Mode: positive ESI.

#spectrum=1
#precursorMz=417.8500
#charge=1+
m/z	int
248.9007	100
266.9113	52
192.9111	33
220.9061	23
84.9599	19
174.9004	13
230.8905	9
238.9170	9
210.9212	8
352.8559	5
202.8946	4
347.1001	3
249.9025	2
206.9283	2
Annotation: Likely inorganic or metal-containing ion. (p = 0.80). Retention 0.9 min.

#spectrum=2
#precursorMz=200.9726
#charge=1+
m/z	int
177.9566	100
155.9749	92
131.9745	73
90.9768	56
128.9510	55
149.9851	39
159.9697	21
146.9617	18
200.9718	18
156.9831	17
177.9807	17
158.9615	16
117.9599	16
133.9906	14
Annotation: Likely inorganic or metal-containing ion. (p = 0.80). Retention 2.9 min.

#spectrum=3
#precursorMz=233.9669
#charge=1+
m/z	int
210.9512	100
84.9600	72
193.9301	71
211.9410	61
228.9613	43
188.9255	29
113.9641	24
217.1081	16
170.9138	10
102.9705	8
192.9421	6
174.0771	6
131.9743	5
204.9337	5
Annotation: Likely inorganic or metal-containing ion. (p = 0.80). Retention 1.0 min.

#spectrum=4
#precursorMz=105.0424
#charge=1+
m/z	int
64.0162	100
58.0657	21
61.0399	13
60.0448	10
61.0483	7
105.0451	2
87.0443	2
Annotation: Small ions: 60.0448 C2H6NO+. Retention 2.9 min.

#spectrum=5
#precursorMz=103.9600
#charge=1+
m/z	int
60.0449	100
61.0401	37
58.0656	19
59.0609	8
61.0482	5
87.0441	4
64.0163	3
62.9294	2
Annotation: Unassigned. Retention 3.0 min.

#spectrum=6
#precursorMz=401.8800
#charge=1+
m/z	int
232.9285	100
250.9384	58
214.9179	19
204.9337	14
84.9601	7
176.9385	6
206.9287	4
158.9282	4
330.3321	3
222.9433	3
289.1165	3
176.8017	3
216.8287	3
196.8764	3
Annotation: Likely inorganic or metal-containing ion. (p = 0.80). Retention 0.9 min.

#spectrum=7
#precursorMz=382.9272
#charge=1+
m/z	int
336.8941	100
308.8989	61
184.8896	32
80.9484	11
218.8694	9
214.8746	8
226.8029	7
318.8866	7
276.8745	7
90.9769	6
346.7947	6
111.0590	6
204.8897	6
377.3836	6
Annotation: Likely inorganic or metal-containing ion. (p = 0.80). Retention 2.9 min.

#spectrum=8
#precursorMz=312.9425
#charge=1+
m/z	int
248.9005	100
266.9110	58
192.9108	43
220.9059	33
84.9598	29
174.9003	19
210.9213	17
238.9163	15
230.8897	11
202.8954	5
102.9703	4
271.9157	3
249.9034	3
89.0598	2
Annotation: Likely inorganic or metal-containing ion. (p = 0.80). Retention 0.9 min.

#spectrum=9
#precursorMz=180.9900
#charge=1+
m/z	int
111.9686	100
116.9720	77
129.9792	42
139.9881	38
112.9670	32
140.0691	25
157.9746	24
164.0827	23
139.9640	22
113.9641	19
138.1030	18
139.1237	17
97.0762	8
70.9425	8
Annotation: Likely inorganic or metal-containing ion. (p = 0.80). Retention 2.9 min.

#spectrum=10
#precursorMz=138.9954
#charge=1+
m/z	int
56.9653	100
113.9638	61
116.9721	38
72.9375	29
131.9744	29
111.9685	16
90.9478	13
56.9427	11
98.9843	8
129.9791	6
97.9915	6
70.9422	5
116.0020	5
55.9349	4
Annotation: Likely inorganic or metal-containing ion. (p = 0.80). Retention 0.8 min.

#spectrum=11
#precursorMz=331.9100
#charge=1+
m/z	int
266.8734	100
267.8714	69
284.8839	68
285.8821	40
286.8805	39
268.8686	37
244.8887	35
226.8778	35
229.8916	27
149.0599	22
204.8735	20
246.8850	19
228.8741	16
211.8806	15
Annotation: Likely inorganic or metal-containing ion. (p = 0.80). Retention 0.8 min.

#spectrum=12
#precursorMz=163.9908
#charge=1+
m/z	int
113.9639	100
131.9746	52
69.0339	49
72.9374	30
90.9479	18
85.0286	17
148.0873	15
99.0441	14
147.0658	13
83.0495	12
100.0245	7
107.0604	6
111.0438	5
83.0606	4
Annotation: Likely iron adduct ion: FeC5H6N3+. (p = 0.74). Retention 3.2 min.

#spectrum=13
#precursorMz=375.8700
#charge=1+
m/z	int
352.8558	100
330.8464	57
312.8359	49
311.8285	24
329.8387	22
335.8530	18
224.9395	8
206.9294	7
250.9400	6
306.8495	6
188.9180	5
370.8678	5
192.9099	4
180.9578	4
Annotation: Likely inorganic or metal-containing ion. (p = 0.80). Retention 0.9 min.

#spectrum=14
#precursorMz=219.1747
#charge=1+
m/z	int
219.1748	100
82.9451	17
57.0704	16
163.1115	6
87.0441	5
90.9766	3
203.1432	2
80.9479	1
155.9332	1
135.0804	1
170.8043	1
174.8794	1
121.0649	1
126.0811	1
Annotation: Ion formula probably C15H23O+. Retention 2.2 min.

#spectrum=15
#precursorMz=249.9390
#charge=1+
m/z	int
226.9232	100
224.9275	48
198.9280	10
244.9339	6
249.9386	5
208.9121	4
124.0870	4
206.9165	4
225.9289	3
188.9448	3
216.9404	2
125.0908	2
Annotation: Likely inorganic or metal-containing ion. (p = 0.80). Retention 0.8 min.

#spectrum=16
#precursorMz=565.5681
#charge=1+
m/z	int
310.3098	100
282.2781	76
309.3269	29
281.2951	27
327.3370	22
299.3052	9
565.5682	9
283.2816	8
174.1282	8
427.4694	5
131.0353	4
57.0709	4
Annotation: [M+H]+ of C36H72N2O2; a weak lead is N-[2-(hexadecanoylamino)ethyl]octadecanamide, CCCCCCCCCCCCCCCCCC(=O)NCCNC(=O)CCCCCCCCCCCCCCC or something close to it. Class: Fatty Acyls. (p = 0.52). Retention 2.7 min.
Possible structures for C36H72N2O2 [M+H]+ (probability): 43% N-[2-(hexadecanoylamino)ethyl]octadecanamide, CCCCCCCCCCCCCCCCCC(=O)NCCNC(=O)CCCCCCCCCCCCCCC; 57% not listed
Peak assignments: 174.1282 C12H16N+; 281.2951 C18H37N2+; 282.2781 C18H36NO+; 299.3052 C18H39N2O+; 309.3269 C20H41N2+; 310.3098 C20H40NO+; 327.3370 C20H43N2O+; 565.5682 C36H73N2O2+ (precursor)

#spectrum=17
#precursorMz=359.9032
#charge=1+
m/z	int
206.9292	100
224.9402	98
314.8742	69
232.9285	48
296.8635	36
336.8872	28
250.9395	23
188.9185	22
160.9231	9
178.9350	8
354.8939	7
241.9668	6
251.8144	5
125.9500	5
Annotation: Likely inorganic or metal-containing ion. (p = 0.80). Retention 3.5 min.

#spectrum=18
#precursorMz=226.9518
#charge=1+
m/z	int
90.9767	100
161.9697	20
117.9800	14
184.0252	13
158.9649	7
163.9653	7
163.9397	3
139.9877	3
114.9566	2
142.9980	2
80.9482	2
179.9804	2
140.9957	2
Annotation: Likely inorganic or metal-containing ion. (p = 0.80). Retention 2.1 min.

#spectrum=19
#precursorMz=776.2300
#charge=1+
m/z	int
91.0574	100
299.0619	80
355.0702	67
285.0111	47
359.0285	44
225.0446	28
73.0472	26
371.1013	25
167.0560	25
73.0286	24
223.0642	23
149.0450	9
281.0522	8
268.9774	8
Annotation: Likely siloxane background ion. (p = 0.95). Retention 2.6 min.

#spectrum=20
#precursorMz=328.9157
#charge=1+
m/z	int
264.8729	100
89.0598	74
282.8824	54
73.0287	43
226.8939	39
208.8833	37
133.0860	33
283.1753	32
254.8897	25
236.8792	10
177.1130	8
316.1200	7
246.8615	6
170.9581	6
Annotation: Likely inorganic or metal-containing ion. (p = 0.80). Retention 1.2 min.

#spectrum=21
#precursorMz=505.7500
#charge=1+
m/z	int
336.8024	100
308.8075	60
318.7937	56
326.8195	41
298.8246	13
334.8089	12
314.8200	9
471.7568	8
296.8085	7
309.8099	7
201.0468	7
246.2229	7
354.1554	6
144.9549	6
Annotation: Likely inorganic or metal-containing ion. (p = 0.80). Retention 0.8 min.

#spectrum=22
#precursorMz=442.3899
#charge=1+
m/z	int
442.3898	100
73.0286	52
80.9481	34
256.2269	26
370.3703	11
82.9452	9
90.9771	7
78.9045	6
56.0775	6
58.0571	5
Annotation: Ion formula probably C26H52NO4+. A better scan would help confirm this. (p = 0.53). Retention 2.2 min.
Peak assignments: 73.0286 C3H5O2+; 256.2269 C15H30NO2+; 370.3703 C23H48NO2+; 442.3898 C26H52NO4+ (precursor)

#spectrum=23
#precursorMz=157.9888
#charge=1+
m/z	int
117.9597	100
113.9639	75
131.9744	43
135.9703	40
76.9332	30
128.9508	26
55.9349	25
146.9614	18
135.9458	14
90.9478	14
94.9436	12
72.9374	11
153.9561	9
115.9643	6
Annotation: Likely inorganic or metal-containing ion. (p = 0.80). Retention 3.2 min.

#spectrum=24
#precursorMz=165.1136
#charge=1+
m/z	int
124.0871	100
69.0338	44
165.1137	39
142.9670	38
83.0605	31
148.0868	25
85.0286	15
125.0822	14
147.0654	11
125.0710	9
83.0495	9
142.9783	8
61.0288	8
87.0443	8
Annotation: Ion formula probably C8H13N4+. (p = 0.86). Retention 0.9 min.
Peak assignments: 83.0605 C4H7N2+; 124.0871 C6H10N3+; 125.0822 C5H9N4+; 148.0868 C8H10N3+; 165.1137 C8H13N4+ (precursor)

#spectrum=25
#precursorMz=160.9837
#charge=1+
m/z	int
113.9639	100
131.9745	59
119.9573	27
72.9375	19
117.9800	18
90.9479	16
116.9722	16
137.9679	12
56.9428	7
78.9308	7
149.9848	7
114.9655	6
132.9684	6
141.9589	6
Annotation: Likely inorganic or metal-containing ion. (p = 0.80). Retention 3.4 min.

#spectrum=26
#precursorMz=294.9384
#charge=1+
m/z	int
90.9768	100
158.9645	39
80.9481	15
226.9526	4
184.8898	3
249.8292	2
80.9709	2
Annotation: Likely inorganic or metal-containing ion. (p = 0.80). Retention 3.0 min.

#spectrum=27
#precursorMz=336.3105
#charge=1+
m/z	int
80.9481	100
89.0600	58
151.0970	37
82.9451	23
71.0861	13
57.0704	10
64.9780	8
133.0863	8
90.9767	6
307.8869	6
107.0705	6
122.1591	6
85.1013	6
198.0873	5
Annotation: The ion is C18H42NO4+. Some main peaks are unassigned, so the spectrum may be mixed. Retention 2.5 min.

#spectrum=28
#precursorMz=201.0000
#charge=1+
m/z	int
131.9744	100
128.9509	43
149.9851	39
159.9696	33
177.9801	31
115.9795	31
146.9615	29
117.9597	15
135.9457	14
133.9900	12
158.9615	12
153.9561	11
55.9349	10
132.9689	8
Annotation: Likely inorganic or metal-containing ion. (p = 0.80). Retention 3.4 min.

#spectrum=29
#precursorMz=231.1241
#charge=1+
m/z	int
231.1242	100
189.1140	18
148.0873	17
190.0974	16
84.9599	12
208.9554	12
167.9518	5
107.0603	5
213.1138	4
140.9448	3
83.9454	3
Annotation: Ion formula probably C12H15N4O+. (p = 0.72). Retention 1.1 min.
Peak assignments: 107.0603 C6H7N2+; 148.0873 C8H10N3+; 189.1140 C10H13N4+; 190.0974 C10H12N3O+; 213.1138 C12H13N4+; 231.1242 C12H15N4O+ (precursor)

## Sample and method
Acquired on: Q Exactive
Sample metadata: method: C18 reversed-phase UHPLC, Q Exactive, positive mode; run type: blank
Dataset: EMP 500 Metabolomics
